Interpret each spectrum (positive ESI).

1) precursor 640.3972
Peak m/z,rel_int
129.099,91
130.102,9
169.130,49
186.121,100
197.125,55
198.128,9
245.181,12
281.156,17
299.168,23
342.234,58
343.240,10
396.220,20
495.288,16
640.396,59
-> Likely formula C30H53N7O8 ([M+H]+, ion C30H54N7O8+). A better scan would help confirm this. (p = 0.73). It comes off at 3.5 min.
Peak formulas, by exact mass: 197.125: C8H15N5O+•; 640.396: precursor

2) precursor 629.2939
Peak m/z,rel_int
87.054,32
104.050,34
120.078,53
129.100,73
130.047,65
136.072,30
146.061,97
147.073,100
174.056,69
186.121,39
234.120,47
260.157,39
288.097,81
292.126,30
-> By mass alone: 87.054 C3H7N2O+. It comes off at 3.6 min.

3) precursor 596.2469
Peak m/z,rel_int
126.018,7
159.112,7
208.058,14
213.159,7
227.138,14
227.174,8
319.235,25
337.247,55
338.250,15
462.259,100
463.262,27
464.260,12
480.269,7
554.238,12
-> By mass alone: 126.018 C5H4NO3+. It comes off at 4.0 min.

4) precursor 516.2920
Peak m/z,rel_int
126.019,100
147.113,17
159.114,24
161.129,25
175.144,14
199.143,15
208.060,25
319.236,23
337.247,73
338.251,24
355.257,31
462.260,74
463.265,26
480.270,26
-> By mass alone: 126.019 C5H4NO3+. Candidate ion formulas, none certain: C27H43NNaO7+ (100% of fragment height). It comes off at 4.0 min.

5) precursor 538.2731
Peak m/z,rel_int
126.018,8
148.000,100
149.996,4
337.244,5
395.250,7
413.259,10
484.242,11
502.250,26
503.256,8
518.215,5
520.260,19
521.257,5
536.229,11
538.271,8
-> Losses from the precursor: H2O to 520.260, 2 H2O to 502.250. By mass alone: 126.018 C5H4NO3+. It comes off at 4.0 min.

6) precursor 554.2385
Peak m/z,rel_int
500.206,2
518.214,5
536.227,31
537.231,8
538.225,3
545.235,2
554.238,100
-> Losses from the precursor: H2O to 536.227, 2 H2O to 518.214. It comes off at 4.0 min.

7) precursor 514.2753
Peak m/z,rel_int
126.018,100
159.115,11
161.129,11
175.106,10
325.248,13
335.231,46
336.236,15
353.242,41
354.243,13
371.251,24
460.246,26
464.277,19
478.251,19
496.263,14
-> Losses from the precursor: H2O to 496.263, 2 H2O to 478.251. By mass alone: 126.018 C5H4NO3+. It comes off at 4.2 min.

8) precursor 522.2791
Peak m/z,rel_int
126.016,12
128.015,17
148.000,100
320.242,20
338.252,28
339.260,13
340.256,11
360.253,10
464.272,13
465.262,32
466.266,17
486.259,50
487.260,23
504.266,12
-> Losses from the precursor: H2O to 504.266. It comes off at 4.4 min.

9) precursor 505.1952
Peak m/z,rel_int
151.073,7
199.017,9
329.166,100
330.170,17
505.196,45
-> Candidate ion formulas, none certain: C26H30N2NaO7+ (100% of fragment height). It comes off at 4.6 min.

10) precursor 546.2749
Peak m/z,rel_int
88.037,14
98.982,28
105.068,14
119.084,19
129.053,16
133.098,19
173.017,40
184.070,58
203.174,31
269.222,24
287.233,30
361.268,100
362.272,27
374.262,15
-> Unassigned. It comes off at 6.2 min.

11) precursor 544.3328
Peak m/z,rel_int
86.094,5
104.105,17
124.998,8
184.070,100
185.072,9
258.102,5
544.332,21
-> Tentative composition C28H49NO7P+. What was isolated is the M+2 isotope of that ion. It comes off at 6.3 min.

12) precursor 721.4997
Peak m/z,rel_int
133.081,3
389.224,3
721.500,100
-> Tentative composition C38H75KNaO8+. Another ion of the same compound would help confirm this. It comes off at 7.9 min.

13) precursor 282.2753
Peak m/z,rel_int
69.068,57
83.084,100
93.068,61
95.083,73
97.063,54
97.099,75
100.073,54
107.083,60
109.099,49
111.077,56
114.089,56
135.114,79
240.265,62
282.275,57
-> By mass alone: 97.099 C7H13+, 69.068 C5H9+. It comes off at 8.0 min.

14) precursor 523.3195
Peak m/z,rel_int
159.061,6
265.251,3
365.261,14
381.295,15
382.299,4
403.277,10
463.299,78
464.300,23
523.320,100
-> [M+Na]+ of C27H48O8; a weak lead is 2,3-diacetyloxypropyl 12-acetyloxyoctadecanoate, CCCCCCC(CCCCCCCCCCC(=O)OCC(COC(C)=O)OC(C)=O)OC(C)=O or something close to it. (p = 0.52). It comes off at 8.7 min.
Candidates for C27H48O8 [M+Na]+, with the chance of each: 2,3-diacetyloxypropyl 12-acetyloxyoctadecanoate, CCCCCCC(CCCCCCCCCCC(=O)OCC(COC(C)=O)OC(C)=O)OC(C)=O, p=0.37; 1,3-diacetyloxypropan-2-yl 12-acetyloxyoctadecanoate, CCCCCCC(CCCCCCCCCCC(=O)OC(COC(C)=O)COC(C)=O)OC(C)=O, p=0.07; CCCCCCCC(CCCCCCCCCC(=O)OCC(COC(C)=O)OC(C)=O)OC(C)=O, p=0.06; 2,3-diacetyloxypropyl 3-acetyloxyoctadecanoate, CCCCCCCCCCCCCCCC(CC(=O)OCC(COC(C)=O)OC(C)=O)OC(C)=O, p=0.03; something else, p=0.47
Peak formulas, by exact mass: 159.061: C5H12NaO4+; 265.251: C18H33O+; 365.261: C20H38NaO4+; 403.277: C23H40NaO4+; 463.299: C25H44NaO6+; 523.320: precursor

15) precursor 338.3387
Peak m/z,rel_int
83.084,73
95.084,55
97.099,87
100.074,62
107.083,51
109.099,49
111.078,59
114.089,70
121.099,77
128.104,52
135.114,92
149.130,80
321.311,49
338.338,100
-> Losses from the precursor: NH3 to 321.311. By mass alone: 97.099 C7H13+, 83.084 C6H11+. It comes off at 9.2 min.

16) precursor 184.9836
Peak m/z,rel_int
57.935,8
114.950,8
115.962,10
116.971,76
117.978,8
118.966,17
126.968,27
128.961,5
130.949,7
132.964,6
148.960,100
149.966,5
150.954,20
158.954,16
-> Reads as inorganic or metal-containing ion. (p = 0.80). It comes off at 10.5 min.

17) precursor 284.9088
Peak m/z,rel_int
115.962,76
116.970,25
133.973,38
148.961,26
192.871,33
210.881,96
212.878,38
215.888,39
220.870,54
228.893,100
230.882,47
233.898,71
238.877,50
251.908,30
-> Reads as inorganic or metal-containing ion. (p = 0.80). It comes off at 10.7 min.

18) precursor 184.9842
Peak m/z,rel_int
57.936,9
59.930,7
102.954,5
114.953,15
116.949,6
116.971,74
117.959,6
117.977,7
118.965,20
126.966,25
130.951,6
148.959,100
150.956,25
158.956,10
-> Reads as inorganic or metal-containing ion. (p = 0.80). It comes off at 11.1 min.

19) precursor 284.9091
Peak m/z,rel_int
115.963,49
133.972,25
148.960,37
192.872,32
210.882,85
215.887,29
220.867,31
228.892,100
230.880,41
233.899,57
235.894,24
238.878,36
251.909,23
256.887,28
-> Reads as inorganic or metal-containing ion. (p = 0.80). It comes off at 11.2 min.

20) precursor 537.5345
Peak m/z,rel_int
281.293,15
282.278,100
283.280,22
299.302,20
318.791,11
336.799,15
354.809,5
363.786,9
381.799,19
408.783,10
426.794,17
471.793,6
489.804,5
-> [M+H]+ of C34H68N2O2; a weak lead is N-[2-(hexadecanoylamino)ethyl]hexadecanamide, CCCCCCCCCCCCCCCC(=O)NCCNC(=O)CCCCCCCCCCCCCCC or something close to it. Class: Fatty Acyls. (p = 0.66). It comes off at 11.4 min.
Candidates for C34H68N2O2 [M+H]+, with the chance of each: N-[2-(hexadecanoylamino)ethyl]hexadecanamide, CCCCCCCCCCCCCCCC(=O)NCCNC(=O)CCCCCCCCCCCCCCC, p=0.66; something else, p=0.34
Peak formulas, by exact mass: 281.293: C18H37N2+; 282.278: C18H36NO+; 299.302: C18H39N2O+

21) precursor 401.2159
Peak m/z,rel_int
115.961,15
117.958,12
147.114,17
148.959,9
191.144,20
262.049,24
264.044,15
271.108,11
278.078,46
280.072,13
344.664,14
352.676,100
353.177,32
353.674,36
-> Reads as metal adduct ion. (p = 0.53). It comes off at 11.4 min.

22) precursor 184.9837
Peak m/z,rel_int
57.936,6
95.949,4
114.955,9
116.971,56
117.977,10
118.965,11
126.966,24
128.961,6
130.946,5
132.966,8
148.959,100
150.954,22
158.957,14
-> Reads as inorganic or metal-containing ion. (p = 0.80). It comes off at 11.6 min.

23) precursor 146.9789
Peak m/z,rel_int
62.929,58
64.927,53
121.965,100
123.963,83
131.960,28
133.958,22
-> Reads as inorganic or metal-containing ion. (p = 0.80). It comes off at 12.2 min.

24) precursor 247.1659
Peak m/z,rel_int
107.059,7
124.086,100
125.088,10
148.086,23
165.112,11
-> Tentative composition C12H19N6+. (p = 0.74). It comes off at 12.2 min.
Peak formulas, by exact mass: 107.059: C6H7N2+; 124.086: C6H10N3+; 148.086: C8H10N3+; 165.112: C8H13N4+

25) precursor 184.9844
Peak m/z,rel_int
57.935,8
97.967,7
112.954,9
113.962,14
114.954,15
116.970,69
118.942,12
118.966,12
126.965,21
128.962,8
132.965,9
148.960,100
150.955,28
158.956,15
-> Reads as inorganic or metal-containing ion. (p = 0.80). It comes off at 12.2 min.

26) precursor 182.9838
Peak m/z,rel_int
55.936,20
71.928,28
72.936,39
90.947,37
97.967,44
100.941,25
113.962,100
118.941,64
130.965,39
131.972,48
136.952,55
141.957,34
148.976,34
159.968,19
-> Reads as inorganic or metal-containing ion. (p = 0.80). It comes off at 12.4 min.

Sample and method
Source: Mus musculus
Acquired on: impact
Study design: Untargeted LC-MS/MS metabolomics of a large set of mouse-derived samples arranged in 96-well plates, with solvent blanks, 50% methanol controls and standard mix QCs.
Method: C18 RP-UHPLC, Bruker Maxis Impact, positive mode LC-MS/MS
